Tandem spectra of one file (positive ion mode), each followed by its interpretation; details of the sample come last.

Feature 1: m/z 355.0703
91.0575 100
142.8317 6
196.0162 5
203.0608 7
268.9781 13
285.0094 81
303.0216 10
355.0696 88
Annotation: Likely siloxane background ion. It comes off at 15 s.

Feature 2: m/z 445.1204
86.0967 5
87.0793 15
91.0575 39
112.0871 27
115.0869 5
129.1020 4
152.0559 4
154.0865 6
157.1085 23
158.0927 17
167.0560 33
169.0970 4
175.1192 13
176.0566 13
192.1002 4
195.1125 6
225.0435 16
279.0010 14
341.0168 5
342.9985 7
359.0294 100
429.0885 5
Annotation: Tentative composition C20H26KN2O5S+. It comes off at 29 s.

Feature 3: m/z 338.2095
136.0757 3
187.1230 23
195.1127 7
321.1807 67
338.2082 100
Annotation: Formula candidates: C17H28N3O4+ (92% of fragment height). If right, neutral C17H27N3O4, [M+H]+. Assuming C17H28N3O4+: peaks explained: 321.1807 C17H25N2O4+, 195.1127 C10H15N2O2+, 187.1230 C12H15N2+, 136.0757 C8H10NO+. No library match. It comes off at 34 s.

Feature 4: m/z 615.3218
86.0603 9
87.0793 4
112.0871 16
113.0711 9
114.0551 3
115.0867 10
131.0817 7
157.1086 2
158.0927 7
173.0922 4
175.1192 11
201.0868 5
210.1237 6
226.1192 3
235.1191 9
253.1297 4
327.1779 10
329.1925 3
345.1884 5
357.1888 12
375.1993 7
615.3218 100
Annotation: Low-mass fragments fit 131.0817 C5H11N2O2+, 115.0867 C5H11N2O+, 114.0551 C5H8NO2+, 113.0711 C5H9N2O+, 86.0603 C4H8NO+. Formula candidates: C28H47N4O11+ (100% of fragment height). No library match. It comes off at 33 s.

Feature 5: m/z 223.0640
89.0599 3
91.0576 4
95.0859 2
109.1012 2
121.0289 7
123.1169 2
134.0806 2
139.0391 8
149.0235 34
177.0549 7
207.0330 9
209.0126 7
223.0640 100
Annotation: Reads as calcium adduct ion (CaC10H15O3+). It comes off at 8 s.

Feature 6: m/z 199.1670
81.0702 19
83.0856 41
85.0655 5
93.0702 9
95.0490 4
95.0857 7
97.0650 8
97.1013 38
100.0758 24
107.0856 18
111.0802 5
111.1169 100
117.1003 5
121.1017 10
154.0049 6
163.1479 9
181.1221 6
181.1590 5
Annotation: Formula: undetermined. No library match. It comes off at 23 s.

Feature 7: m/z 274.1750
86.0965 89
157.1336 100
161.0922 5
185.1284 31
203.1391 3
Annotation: Ion C12H24N3O4+, likely [M+H]+ of C12H23N3O4; structure open. It comes off at 34 s.
Annotated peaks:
m/z 86.0965 C5H12N+
m/z 157.1336 C8H17N2O+
m/z 161.0922 C6H13N2O3+
m/z 185.1284 C9H17N2O2+ loss of C3H7NO2
Candidates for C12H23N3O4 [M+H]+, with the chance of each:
Ile-Ala-Ala, CCC(C)C(N)C(=O)NC(C)C(=O)NC(C)C(=O)O (13%)
Leu-Ala-Ala, CC(C)CC(N)C(=O)NC(C)C(=O)NC(C)C(=O)O (7%)
Ala-Ile-Ala, CCC(C)C(NC(=O)C(C)N)C(=O)NC(C)C(=O)O (5%)
Ala-Leu-Ala, CC(C)CC(NC(=O)C(C)N)C(=O)NC(C)C(=O)O (3%)
other (72%)

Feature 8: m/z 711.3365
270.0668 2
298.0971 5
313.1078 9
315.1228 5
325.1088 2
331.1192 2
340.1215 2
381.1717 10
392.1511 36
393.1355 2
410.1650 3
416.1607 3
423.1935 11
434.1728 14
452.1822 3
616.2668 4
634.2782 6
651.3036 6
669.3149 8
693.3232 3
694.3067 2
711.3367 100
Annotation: Formula: undetermined. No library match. It comes off at 35 s.

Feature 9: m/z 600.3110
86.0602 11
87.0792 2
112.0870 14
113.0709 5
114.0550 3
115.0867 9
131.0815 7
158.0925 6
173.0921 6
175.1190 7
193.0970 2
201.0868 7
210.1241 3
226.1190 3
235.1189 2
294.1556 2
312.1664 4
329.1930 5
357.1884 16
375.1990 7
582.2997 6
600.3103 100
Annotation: Neutral losses: H2O to 582.2997. Formula candidates: C30H40F2N7O4+ (100% of fragment height); C28H46N3O11+ (95% of fragment height); C23H46N5O13+ (100% of fragment height). If right, neutral C30H39F2N7O4, [M+H]+. Assuming C30H40F2N7O4+: peaks explained: 582.2997 C30H38F2N7O3+, 312.1664 C13H22N5O4+, 201.0868 C8H13N2O4+, 193.0970 C10H13N2O2+, 175.1190 C6H15N4O2+, 173.0921 C7H13N2O3+, 158.0925 C6H12N3O2+, 131.0815 C5H11N2O2+, 115.0867 C5H11N2O+, 114.0550 C5H8NO2+, 113.0709 C5H9N2O+, 112.0870 C5H10N3+, 86.0602 C4H8NO+. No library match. It comes off at 33 s.

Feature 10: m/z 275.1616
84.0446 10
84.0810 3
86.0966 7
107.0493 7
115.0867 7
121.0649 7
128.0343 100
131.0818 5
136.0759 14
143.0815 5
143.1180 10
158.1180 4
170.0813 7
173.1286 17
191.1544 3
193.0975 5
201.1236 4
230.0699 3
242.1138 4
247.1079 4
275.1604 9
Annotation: Low-mass fragments fit 143.0815 C6H11N2O2+, 128.0343 C5H6NO3+, 115.0867 C5H11N2O+, 86.0966 C5H12N+, 84.0446 C4H6NO+. Formula: undetermined. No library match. It comes off at 30 s.

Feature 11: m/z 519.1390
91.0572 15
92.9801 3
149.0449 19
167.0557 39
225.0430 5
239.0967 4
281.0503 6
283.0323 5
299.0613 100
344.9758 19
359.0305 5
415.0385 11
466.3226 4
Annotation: Likely siloxane background ion. It comes off at 4 s.

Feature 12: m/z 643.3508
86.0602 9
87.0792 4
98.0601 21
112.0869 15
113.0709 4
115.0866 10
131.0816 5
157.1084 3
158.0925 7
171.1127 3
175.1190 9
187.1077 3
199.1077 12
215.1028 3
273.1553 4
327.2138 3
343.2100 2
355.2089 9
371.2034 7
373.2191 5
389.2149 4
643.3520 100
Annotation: Low-mass fragments fit 131.0816 C5H11N2O2+, 115.0866 C5H11N2O+, 113.0709 C5H9N2O+, 86.0602 C4H8NO+. Formula: undetermined. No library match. It comes off at 36 s.

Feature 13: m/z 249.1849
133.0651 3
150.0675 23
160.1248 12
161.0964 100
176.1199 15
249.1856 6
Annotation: Ion C16H25O2+, likely [M+H]+ of C16H24O2; structure open. It comes off at 22 s.
Annotated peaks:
m/z 150.0675 C9H10O2+•
m/z 160.1248 C12H16+•
m/z 161.0964 C11H13O+ loss of C5H12O
m/z 176.1199 C12H16O+•
m/z 249.1856 C16H25O2+ precursor

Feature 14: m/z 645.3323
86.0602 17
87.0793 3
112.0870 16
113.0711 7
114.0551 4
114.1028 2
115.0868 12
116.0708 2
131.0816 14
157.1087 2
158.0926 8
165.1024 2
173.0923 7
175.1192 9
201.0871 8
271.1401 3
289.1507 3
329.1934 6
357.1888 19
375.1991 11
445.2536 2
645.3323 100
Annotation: Low-mass fragments fit 131.0816 C5H11N2O2+, 116.0708 C5H10NO2+, 115.0868 C5H11N2O+, 114.0551 C5H8NO2+, 113.0711 C5H9N2O+, 86.0602 C4H8NO+. Formula: undetermined. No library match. It comes off at 32 s.

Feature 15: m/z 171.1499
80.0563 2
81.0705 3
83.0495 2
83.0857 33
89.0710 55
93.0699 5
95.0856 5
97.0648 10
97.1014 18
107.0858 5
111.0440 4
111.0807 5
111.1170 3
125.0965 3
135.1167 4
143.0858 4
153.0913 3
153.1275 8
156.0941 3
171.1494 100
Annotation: Ion C9H19N2O+, likely [M+H]+ of C9H18N2O; structure open. It comes off at 3 s.
Annotated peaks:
m/z 81.0705 C6H9+ loss of C3H10N2O
m/z 83.0495 C5H7O+ loss of C4H12N2
m/z 83.0857 C6H11+ loss of C3H8N2O
m/z 89.0710 C3H9N2O+ loss of C6H10
m/z 93.0699 C7H9+ loss of C2H10N2O
m/z 95.0856 C7H11+ loss of C2H8N2O
m/z 97.0648 C6H9O+ loss of C3H10N2
m/z 97.1014 C7H13+ loss of C2H6N2O
m/z 107.0858 C8H11+ loss of CH8N2O
m/z 111.0807 C7H11O+ loss of C2H8N2
m/z 111.1170 C8H15+ loss of CH4N2O
m/z 125.0965 C8H13O+ loss of CH6N2
m/z 171.1494 C9H19N2O+ precursor

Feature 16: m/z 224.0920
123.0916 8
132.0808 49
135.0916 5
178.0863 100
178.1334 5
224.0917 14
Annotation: Tentatively 2-(carboxymethylamino)-3-phenylpropanoic acid, O=C(O)CNC(Cc1ccccc1)C(=O)O (C11H13NO4, [M+H]+). It comes off at 37 s.
Annotated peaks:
m/z 132.0808 C9H10N+ loss of C2H4O4
m/z 178.0863 C10H12NO2+ loss of CH2O2
m/z 224.0917 C11H14NO4+ precursor
Candidates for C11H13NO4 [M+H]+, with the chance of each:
2-(carboxymethylamino)-3-phenylpropanoic acid, O=C(O)CNC(Cc1ccccc1)C(=O)O (51%)
other (49%)

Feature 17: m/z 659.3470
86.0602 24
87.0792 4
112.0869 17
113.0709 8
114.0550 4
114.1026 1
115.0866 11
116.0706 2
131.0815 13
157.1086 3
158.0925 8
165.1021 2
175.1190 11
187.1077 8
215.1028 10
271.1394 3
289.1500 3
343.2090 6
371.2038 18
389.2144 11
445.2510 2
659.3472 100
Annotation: Low-mass fragments fit 131.0815 C5H11N2O2+, 116.0706 C5H10NO2+, 115.0866 C5H11N2O+, 114.0550 C5H8NO2+, 113.0709 C5H9N2O+, 86.0602 C4H8NO+. Formula: undetermined. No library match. It comes off at 35 s.

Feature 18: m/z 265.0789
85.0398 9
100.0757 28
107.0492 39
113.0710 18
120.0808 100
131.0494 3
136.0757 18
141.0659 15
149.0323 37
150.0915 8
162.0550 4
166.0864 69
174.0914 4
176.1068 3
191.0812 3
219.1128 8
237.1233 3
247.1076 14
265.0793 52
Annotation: Tentatively Thymidine, Cc1cn(C2CC(O)C(CO)O2)c(=O)[nH]c1=O or a related isomer (C10H14N2O5, [M+Na]+). This scan alone may not settle the call. It comes off at 34 s.
Annotated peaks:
m/z 85.0398 C3H5N2O+
m/z 100.0757 C5H10NO+
m/z 107.0492 C7H7O+
m/z 113.0710 C5H9N2O+
m/z 120.0808 C8H10N+
m/z 136.0757 C8H10NO+
m/z 141.0659 C6H9N2O2+
m/z 149.0323 C5H6N2NaO2+
m/z 150.0915 C9H12NO+
m/z 162.0550 C9H8NO2+
m/z 166.0864 C9H12NO2+ loss of CH2NNaO3
m/z 265.0793 C10H14N2NaO5+ precursor
Candidates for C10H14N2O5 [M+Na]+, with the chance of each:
Thymidine, Cc1cn(C2CC(O)C(CO)O2)c(=O)[nH]c1=O (30%)
Cc1cn(C2OCC(O)C2CO)c(=O)nc1O (3%)
other (67%)

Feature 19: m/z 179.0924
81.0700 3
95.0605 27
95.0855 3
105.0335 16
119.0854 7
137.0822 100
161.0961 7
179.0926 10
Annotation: Ion C8H11N4O+, likely [M+H]+ of C8H10N4O; structure open. It comes off at 6 s.
Annotated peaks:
m/z 95.0605 C5H7N2+ loss of C3H4N2O
m/z 137.0822 C6H9N4+ loss of C2H2O
m/z 179.0926 C8H11N4O+ precursor

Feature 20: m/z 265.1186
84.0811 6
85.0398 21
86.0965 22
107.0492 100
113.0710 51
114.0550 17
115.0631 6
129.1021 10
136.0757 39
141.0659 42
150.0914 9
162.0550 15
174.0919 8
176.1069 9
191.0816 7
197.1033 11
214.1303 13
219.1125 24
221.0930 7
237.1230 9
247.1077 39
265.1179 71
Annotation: Tentatively CC(O)C1NC(=O)C(Cc2ccc(O)cc2)NC1=O or a related isomer (C13H16N2O4, [M+H]+). It comes off at 37 s.
Annotated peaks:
m/z 84.0811 C5H10N+
m/z 85.0398 C3H5N2O+
m/z 86.0965 C5H12N+
m/z 107.0492 C7H7O+
m/z 113.0710 C5H9N2O+
m/z 114.0550 C5H8NO2+
m/z 129.1021 C6H13N2O+
m/z 136.0757 C8H10NO+
m/z 141.0659 C6H9N2O2+
m/z 150.0914 C9H12NO+
m/z 162.0550 C9H8NO2+
m/z 174.0919 C11H12NO+ loss of C2H5NO3
m/z 176.1069 C11H14NO+ loss of C2H3NO3
m/z 191.0816 C10H11N2O2+ loss of C3H6O2
m/z 219.1125 C12H15N2O2+ loss of CH2O2
m/z 221.0930 C11H13N2O3+ loss of C2H4O
m/z 237.1230 C12H17N2O3+ loss of CO
m/z 247.1077 C13H15N2O3+ loss of H2O
m/z 265.1179 C13H17N2O4+ precursor
Candidates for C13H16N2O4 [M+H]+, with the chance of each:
CC(O)C1NC(=O)C(Cc2ccc(O)cc2)NC1=O (56%)
O=C1NC(Cc2ccc(O)cc2)C(=O)NC1CCO (in silico) (4%)
other (40%)

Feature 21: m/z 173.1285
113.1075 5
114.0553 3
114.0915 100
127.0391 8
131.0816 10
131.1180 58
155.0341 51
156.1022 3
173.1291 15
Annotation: Likely N-(4-acetamidobutyl)acetamide, CC(=O)NCCCCNC(C)=O (C8H16N2O2, [M+H]+). It comes off at 31 s.
Annotated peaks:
m/z 113.1075 C6H13N2+ loss of C2H4O2
m/z 114.0915 C6H12NO+ (piece *CCCCNC(C)=O)
m/z 131.0816 C5H11N2O2+ loss of C3H6
m/z 131.1180 C6H15N2O+ loss of C2H2O
m/z 173.1291 C8H17N2O2+ precursor
Candidates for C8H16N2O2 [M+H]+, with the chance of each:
N-(4-acetamidobutyl)acetamide, CC(=O)NCCCCNC(C)=O (73%)
other (27%)

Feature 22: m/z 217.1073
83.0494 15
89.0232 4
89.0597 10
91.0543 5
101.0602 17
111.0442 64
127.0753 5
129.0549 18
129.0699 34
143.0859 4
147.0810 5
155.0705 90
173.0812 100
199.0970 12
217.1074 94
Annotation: Tentatively Lactone G (AA-DEG), O=C1CCCCC(=O)OCCOCCO1 or a related isomer (C10H16O5, [M+H]+). It comes off at 10 s.
Annotated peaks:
m/z 83.0494 C5H7O+
m/z 89.0597 C4H9O2+
m/z 91.0543 C7H7+
m/z 101.0602 C5H9O2+
m/z 111.0442 C6H7O2+
m/z 127.0753 C7H11O2+ loss of C3H6O3
m/z 129.0549 C6H9O3+ loss of C4H8O2
m/z 155.0705 C8H11O3+ loss of C2H6O2
m/z 173.0812 C8H13O4+ loss of C2H4O
m/z 199.0970 C10H15O4+ loss of H2O
m/z 217.1074 C10H17O5+ precursor
Candidates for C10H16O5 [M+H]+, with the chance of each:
Lactone G (AA-DEG), O=C1CCCCC(=O)OCCOCCO1 (38%)
other (62%)

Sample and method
Organism: Amycolatopsis
Mass spectrometer: Q-Exactive
Study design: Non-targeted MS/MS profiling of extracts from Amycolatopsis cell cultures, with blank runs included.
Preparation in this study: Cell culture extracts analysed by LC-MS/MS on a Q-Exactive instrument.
Material: cell culture extract
Method: Q-Exactive LC-MS/MS
Title: Amycolatopsis Extracts
Repository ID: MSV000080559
